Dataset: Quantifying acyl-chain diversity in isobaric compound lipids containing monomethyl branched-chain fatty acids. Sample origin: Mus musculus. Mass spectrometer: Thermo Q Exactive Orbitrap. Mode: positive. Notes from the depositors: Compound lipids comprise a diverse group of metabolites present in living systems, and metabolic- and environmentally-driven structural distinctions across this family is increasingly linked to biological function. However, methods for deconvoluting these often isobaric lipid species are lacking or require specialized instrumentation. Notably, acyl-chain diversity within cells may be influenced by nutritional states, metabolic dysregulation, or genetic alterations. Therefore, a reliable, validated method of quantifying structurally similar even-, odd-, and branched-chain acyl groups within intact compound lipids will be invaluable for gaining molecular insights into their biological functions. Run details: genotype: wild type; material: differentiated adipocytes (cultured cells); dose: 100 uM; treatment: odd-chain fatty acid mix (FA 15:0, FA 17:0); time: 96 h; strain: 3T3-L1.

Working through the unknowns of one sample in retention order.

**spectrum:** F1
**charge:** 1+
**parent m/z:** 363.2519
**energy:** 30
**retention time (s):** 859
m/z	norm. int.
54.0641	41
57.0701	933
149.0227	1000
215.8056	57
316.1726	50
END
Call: Ion C22H35O4+, likely [M+H]+ of C22H34O4; structure open. Class: Benzene and substituted derivatives. (p = 0.83).
Structure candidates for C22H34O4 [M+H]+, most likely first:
  Diheptyl phthalate, CCCCCCCOC(=O)c1ccccc1C(=O)OCCCCCCC: 0.30
  Diisoheptyl phthalate, CC(C)CCCCOC(=O)c1ccccc1C(=O)OCCCCC(C)C: 0.13
  Butyl decyl phthalate, CCCCCCCCCCOC(=O)c1ccccc1C(=O)OCCCC: 0.03
  none of these: 0.54
Peak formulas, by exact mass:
  m/z 57.0701 C4H9+
  m/z 149.0227 C8H5O3+

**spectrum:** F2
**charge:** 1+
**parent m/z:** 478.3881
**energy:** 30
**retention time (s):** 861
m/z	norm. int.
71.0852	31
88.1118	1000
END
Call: Ion formula probably C29H52NO4+. (p = 0.74).
Peak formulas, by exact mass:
  m/z 88.1118 C5H14N+

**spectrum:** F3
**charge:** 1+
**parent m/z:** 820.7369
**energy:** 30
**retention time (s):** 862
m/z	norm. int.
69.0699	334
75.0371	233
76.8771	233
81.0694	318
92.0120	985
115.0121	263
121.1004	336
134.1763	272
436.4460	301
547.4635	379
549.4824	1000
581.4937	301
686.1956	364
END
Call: Ion formula probably C51H98NO6+.

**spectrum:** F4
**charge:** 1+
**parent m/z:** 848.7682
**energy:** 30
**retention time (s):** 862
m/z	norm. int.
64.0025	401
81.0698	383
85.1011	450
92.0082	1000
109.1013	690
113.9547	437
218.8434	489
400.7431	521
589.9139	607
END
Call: Ion formula probably C53H102NO6+. This scan alone may not settle the call. Much of the strong signal is not assigned to this ion.

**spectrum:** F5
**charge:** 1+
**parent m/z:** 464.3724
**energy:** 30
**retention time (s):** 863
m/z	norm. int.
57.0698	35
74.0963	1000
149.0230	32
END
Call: Ion formula probably C28H50NO4+. (p = 0.78).
Peak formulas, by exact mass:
  m/z 74.0963 C4H12N+

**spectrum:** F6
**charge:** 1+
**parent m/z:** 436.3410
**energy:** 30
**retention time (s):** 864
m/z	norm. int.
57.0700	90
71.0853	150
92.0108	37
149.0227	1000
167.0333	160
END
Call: Ion C26H46NO4+, likely [M+NH4]+ of C26H42O4; structure open. Class: Benzene and substituted derivatives. (p = 0.93).
Structure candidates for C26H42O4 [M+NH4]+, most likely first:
  Dinonyl phthalate, CCCCCCCCCOC(=O)c1ccccc1C(=O)OCCCCCCCCC: 0.11
  Octyl decyl phthalate, CCCCCCCCCCOC(=O)c1ccccc1C(=O)OCCCCCCCC: 0.05
  1-O-heptyl 2-O-undecyl benzene-1,2-dicarboxylate, CCCCCCCCCCCOC(=O)c1ccccc1C(=O)OCCCCCCC: 0.04
  bis(2-ethylheptyl) benzene-1,2-dicarboxylate, CCCCCC(CC)COC(=O)c1ccccc1C(=O)OCC(CC)CCCCC: 0.03
  none of these: 0.77
Peak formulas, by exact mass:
  m/z 57.0700 C4H9+
  m/z 71.0853 C5H11+
  m/z 149.0227 C8H5O3+
  m/z 167.0333 C8H7O4+

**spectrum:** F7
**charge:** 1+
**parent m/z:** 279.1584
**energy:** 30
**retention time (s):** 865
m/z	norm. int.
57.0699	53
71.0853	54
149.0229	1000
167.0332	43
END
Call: [M+H]+ of C16H22O4; best candidate, uncertain: MEHP, CCCCC(CC)COC(=O)c1ccccc1C(=O)O. Class: Benzene and substituted derivatives. (p = 0.66).
Structure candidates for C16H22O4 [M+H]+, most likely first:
  MEHP, CCCCC(CC)COC(=O)c1ccccc1C(=O)O: 0.66
  Octyl hydrogen phthalate, CCCCCCCCOC(=O)c1ccccc1C(=O)O: 0.04
  none of these: 0.30
Peak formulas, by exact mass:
  m/z 57.0699 C4H9+
  m/z 71.0853 C5H11+
  m/z 149.0229 C8H5O3+
  m/z 167.0332 C8H7O4+

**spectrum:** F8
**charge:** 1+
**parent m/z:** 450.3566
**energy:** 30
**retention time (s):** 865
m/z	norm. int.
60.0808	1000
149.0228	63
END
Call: Ion formula C27H48NO4+; adduct and structure open. This scan alone may not settle the call. (p = 0.95).
Peak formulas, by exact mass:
  m/z 60.0808 C3H10N+
  m/z 149.0228 C8H5O3+

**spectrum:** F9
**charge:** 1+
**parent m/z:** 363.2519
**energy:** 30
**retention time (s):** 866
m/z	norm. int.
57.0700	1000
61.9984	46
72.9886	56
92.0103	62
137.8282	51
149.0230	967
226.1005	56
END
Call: Ion C22H35O4+, likely [M+H]+ of C22H34O4; structure open. (p = 0.71).
Structure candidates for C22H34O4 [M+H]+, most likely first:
  Diisoheptyl phthalate, CC(C)CCCCOC(=O)c1ccccc1C(=O)OCCCCC(C)C: 0.23
  Diheptyl phthalate, CCCCCCCOC(=O)c1ccccc1C(=O)OCCCCCCC: 0.18
  none of these: 0.59
Peak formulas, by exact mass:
  m/z 57.0700 C4H9+
  m/z 149.0230 C8H5O3+

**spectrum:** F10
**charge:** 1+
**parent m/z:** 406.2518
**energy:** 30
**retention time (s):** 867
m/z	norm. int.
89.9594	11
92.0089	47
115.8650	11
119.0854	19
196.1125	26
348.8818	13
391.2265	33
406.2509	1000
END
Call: Ion formula C30H32N+; adduct and structure open.

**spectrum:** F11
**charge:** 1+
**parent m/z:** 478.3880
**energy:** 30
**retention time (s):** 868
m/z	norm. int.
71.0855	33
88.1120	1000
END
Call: Ion formula probably C29H52NO4+. (p = 0.74).
Peak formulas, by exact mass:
  m/z 88.1120 C5H14N+

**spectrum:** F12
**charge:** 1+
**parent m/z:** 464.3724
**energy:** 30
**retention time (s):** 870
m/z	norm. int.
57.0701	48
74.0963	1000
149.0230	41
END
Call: Ion formula probably C28H50NO4+. (p = 0.78).
Peak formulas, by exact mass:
  m/z 57.0701 C4H9+
  m/z 74.0963 C4H12N+
  m/z 149.0230 C8H5O3+

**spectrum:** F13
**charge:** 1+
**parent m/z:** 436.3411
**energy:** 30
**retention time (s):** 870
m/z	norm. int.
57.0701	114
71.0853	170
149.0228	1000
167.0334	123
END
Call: Ion C26H46NO4+, likely [M+NH4]+ of C26H42O4; structure open. Class: Benzene and substituted derivatives. (p = 0.93).
Structure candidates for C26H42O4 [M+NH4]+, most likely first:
  Dinonyl phthalate, CCCCCCCCCOC(=O)c1ccccc1C(=O)OCCCCCCCCC: 0.11
  Octyl decyl phthalate, CCCCCCCCCCOC(=O)c1ccccc1C(=O)OCCCCCCCC: 0.05
  1-O-heptyl 2-O-undecyl benzene-1,2-dicarboxylate, CCCCCCCCCCCOC(=O)c1ccccc1C(=O)OCCCCCCC: 0.04
  bis(2-ethylheptyl) benzene-1,2-dicarboxylate, CCCCCC(CC)COC(=O)c1ccccc1C(=O)OCC(CC)CCCCC: 0.03
  none of these: 0.77
Peak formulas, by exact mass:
  m/z 57.0701 C4H9+
  m/z 71.0853 C5H11+
  m/z 149.0228 C8H5O3+
  m/z 167.0334 C8H7O4+

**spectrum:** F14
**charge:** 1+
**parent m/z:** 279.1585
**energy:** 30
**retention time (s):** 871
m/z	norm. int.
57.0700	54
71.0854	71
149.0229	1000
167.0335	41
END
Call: [M+H]+ of C16H22O4; best candidate, uncertain: MEHP, CCCCC(CC)COC(=O)c1ccccc1C(=O)O. Class: Benzene and substituted derivatives. (p = 0.66).
Structure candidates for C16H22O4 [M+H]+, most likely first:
  MEHP, CCCCC(CC)COC(=O)c1ccccc1C(=O)O: 0.66
  Octyl hydrogen phthalate, CCCCCCCCOC(=O)c1ccccc1C(=O)O: 0.04
  none of these: 0.30
Peak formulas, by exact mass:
  m/z 57.0700 C4H9+
  m/z 71.0854 C5H11+
  m/z 149.0229 C8H5O3+
  m/z 167.0335 C8H7O4+

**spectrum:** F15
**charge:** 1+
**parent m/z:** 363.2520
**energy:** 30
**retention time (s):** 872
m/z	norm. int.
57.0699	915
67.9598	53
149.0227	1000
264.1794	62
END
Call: Ion C22H35O4+, likely [M+H]+ of C22H34O4; structure open. Class: Benzene and substituted derivatives. This scan alone may not settle the call. (p = 0.92).
Structure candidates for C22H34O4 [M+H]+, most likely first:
  Diisoheptyl phthalate, CC(C)CCCCOC(=O)c1ccccc1C(=O)OCCCCC(C)C: 0.30
  Diheptyl phthalate, CCCCCCCOC(=O)c1ccccc1C(=O)OCCCCCCC: 0.18
  none of these: 0.52
Peak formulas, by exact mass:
  m/z 57.0699 C4H9+
  m/z 149.0227 C8H5O3+

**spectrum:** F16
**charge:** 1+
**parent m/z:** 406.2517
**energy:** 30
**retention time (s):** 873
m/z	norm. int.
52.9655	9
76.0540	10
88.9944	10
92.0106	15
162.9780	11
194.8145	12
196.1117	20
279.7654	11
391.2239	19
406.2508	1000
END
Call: Ion formula probably C30H32N+. This scan alone may not settle the call.

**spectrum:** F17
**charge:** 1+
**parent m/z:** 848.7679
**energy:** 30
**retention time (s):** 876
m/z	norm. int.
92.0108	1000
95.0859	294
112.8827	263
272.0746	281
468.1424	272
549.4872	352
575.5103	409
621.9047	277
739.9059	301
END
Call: Ion formula probably C53H102NO6+. Class: Glycerolipids. (p = 0.82).
Peak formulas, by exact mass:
  m/z 95.0859 C7H11+
  m/z 549.4872 C35H65O4+

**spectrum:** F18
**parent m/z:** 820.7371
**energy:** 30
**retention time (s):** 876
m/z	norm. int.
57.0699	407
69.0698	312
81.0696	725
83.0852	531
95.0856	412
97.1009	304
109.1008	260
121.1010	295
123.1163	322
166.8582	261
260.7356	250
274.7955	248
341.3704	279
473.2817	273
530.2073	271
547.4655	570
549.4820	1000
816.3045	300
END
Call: Ion formula C51H98NO6+; adduct and structure open. Class: Glycerolipids. (p = 0.99).
Peak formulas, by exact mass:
  m/z 57.0699 C4H9+
  m/z 69.0698 C5H9+
  m/z 81.0696 C6H9+
  m/z 83.0852 C6H11+
  m/z 95.0856 C7H11+
  m/z 97.1009 C7H13+
  m/z 109.1008 C8H13+
  m/z 121.1010 C9H13+
  m/z 123.1163 C9H15+

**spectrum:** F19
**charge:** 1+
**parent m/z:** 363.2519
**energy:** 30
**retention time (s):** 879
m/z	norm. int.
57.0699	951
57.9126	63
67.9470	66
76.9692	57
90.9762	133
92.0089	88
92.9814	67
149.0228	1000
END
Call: Ion C22H35O4+, likely [M+H]+ of C22H34O4; structure open. Class: Benzene and substituted derivatives. (p = 0.71).
Structure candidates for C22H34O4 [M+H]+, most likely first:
  Diisoheptyl phthalate, CC(C)CCCCOC(=O)c1ccccc1C(=O)OCCCCC(C)C: 0.23
  Diheptyl phthalate, CCCCCCCOC(=O)c1ccccc1C(=O)OCCCCCCC: 0.18
  none of these: 0.59
Peak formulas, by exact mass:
  m/z 57.0699 C4H9+
  m/z 149.0228 C8H5O3+

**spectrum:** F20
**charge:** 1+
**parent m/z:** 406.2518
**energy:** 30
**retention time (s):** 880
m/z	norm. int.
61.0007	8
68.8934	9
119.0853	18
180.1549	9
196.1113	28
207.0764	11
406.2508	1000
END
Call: Likely diAMS, CC(C)(c1ccccc1)c1ccc(Nc2ccc(C(C)(C)c3ccccc3)cc2)cc1 (C30H31N, [M+H]+). (p = 0.77).
Structure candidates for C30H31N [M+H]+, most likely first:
  diAMS, CC(C)(c1ccccc1)c1ccc(Nc2ccc(C(C)(C)c3ccccc3)cc2)cc1: 0.77
  none of these: 0.23
Peak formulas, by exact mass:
  m/z 119.0853 C9H11+ (piece *C(C)(C)c1ccccc1)
  m/z 196.1113 C14H14N+
  m/z 406.2508 C30H32N+ precursor

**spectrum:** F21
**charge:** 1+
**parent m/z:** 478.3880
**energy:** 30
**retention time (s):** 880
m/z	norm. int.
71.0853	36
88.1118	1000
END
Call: Ion formula probably C29H52NO4+. (p = 0.74).
Peak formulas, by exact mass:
  m/z 88.1118 C5H14N+

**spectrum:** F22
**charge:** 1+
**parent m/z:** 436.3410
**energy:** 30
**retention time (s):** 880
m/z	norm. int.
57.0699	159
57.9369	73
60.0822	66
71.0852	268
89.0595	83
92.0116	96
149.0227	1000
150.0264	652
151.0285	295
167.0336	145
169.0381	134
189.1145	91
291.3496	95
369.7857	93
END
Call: Ion C26H46NO4+, likely [M+NH4]+ of C26H42O4; structure open. Class: Benzene and substituted derivatives. This scan alone may not settle the call. (p = 0.87).
Structure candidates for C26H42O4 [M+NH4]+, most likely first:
  Dinonyl phthalate, CCCCCCCCCOC(=O)c1ccccc1C(=O)OCCCCCCCCC: 0.10
  Octyl decyl phthalate, CCCCCCCCCCOC(=O)c1ccccc1C(=O)OCCCCCCCC: 0.05
  1-O-heptyl 2-O-undecyl benzene-1,2-dicarboxylate, CCCCCCCCCCCOC(=O)c1ccccc1C(=O)OCCCCCCC: 0.03
  bis(2-ethylheptyl) benzene-1,2-dicarboxylate, CCCCCC(CC)COC(=O)c1ccccc1C(=O)OCC(CC)CCCCC: 0.03
  none of these: 0.79
Peak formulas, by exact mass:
  m/z 57.0699 C4H9+
  m/z 71.0852 C5H11+
  m/z 149.0227 C8H5O3+
  m/z 167.0336 C8H7O4+

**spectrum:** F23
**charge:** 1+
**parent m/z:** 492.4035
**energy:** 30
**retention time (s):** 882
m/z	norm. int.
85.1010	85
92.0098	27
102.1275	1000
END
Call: Ion formula probably C30H54NO4+. (p = 0.81).
Peak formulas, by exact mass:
  m/z 85.1010 C6H13+

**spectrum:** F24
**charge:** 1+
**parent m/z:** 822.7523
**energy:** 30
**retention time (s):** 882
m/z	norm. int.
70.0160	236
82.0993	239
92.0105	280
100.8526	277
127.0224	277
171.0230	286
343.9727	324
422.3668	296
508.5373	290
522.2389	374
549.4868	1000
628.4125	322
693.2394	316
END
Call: Ion C51H100NO6+, likely [M+NH4]+ of C51H96O6; structure open. Much of the strong signal is not assigned to this ion.

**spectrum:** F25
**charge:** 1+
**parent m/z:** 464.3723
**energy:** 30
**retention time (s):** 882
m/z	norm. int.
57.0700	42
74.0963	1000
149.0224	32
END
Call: Ion formula probably C28H50NO4+. (p = 0.78).
Peak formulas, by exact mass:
  m/z 57.0700 C4H9+
  m/z 74.0963 C4H12N+
